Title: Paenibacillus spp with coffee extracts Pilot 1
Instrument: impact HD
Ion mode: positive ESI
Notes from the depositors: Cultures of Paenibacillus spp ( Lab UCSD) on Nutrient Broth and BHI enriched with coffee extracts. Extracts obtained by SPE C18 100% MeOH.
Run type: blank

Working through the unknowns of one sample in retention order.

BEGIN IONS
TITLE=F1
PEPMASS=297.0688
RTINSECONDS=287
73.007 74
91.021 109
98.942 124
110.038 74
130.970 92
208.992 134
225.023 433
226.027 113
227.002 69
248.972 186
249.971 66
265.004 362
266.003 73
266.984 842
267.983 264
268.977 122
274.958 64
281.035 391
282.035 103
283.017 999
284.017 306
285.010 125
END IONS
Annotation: Reads as metal adduct ion. This scan alone may not settle the call.

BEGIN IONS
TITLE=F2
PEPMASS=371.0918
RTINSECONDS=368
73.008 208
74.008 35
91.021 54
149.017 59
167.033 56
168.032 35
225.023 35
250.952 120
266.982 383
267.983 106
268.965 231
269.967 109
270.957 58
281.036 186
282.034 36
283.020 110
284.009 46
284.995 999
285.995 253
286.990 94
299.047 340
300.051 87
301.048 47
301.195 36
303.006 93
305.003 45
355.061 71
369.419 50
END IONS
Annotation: Reads as iron adduct ion (FeC14H23N2O6+). This scan alone may not settle the call.

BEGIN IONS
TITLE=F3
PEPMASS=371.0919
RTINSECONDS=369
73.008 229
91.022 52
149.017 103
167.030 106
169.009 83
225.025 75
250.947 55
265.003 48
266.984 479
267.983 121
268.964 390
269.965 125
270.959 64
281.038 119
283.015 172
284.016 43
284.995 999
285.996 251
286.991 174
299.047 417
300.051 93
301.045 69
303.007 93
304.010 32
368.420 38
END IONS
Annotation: Reads as iron adduct ion (FeC14H23N2O6+). This scan alone may not settle the call.

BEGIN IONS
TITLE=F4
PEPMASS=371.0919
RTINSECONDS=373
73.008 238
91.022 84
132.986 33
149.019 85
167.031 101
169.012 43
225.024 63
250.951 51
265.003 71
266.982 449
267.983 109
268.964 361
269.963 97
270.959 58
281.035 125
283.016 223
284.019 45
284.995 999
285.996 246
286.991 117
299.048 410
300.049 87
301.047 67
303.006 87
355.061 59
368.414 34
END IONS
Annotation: Reads as iron adduct ion (FeC14H23N2O6+). This scan alone may not settle the call.

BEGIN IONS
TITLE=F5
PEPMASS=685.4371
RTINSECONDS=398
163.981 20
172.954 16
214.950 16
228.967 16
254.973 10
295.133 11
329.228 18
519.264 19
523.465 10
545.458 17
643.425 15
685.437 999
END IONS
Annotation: Best ion formula, uncertain: C42H63NaO4P+. This ion alone may not settle the call.

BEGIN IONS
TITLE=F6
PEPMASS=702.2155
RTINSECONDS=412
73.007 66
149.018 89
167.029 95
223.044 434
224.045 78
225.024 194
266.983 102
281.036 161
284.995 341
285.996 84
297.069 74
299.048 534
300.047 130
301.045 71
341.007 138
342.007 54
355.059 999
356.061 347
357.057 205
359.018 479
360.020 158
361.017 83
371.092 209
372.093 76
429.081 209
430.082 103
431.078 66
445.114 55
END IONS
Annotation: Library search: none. Ranked ion formulas (unconfirmed): C32H36N3O15+ 0.11.

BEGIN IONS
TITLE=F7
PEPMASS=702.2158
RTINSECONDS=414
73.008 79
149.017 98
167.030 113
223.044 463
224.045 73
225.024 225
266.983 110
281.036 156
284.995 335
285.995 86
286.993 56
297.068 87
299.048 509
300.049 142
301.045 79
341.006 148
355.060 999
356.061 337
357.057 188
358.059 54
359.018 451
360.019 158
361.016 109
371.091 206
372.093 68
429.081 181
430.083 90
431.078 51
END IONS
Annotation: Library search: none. Ranked ion formulas (unconfirmed): C32H36N3O15+ 0.10.

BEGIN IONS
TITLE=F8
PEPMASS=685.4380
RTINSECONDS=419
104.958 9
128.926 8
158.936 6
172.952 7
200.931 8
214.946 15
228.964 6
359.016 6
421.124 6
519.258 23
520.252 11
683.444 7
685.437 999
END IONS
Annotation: Best ion formula, uncertain: C42H63NaO4P+. This ion alone may not settle the call.

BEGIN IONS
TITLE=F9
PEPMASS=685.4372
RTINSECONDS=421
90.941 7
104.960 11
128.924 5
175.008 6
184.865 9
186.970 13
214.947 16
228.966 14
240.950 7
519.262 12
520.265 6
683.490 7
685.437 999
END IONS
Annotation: The ion is C42H63NaO4P+. This ion alone may not settle the call.

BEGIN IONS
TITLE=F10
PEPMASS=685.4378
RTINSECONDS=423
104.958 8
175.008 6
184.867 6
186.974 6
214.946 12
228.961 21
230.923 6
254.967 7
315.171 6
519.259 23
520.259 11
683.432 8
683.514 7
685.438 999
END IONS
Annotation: The ion is C42H63NaO4P+. This ion alone may not settle the call.

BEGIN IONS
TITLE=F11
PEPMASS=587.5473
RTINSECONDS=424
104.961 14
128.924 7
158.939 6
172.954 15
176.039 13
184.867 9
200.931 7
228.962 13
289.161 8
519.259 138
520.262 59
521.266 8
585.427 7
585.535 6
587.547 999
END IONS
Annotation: Reads as inorganic or metal-containing ion. This scan alone may not settle the call.

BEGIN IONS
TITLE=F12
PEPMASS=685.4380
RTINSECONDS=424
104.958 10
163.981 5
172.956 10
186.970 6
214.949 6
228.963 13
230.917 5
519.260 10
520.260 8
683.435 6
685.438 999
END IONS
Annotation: The ion is C42H63NaO4P+. This ion alone may not settle the call.

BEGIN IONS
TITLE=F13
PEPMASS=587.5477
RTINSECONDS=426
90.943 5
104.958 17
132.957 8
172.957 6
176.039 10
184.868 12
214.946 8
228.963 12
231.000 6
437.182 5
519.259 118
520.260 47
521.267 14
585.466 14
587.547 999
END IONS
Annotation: Reads as inorganic or metal-containing ion. This scan alone may not settle the call.

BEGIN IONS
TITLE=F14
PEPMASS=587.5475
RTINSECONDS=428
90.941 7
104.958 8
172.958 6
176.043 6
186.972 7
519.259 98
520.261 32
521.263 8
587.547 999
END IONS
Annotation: Reads as inorganic or metal-containing ion. This scan alone may not settle the call.

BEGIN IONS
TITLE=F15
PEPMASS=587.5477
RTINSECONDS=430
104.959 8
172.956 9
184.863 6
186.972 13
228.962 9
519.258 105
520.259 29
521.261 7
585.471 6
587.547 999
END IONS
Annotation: Reads as inorganic or metal-containing ion. This scan alone may not settle the call.
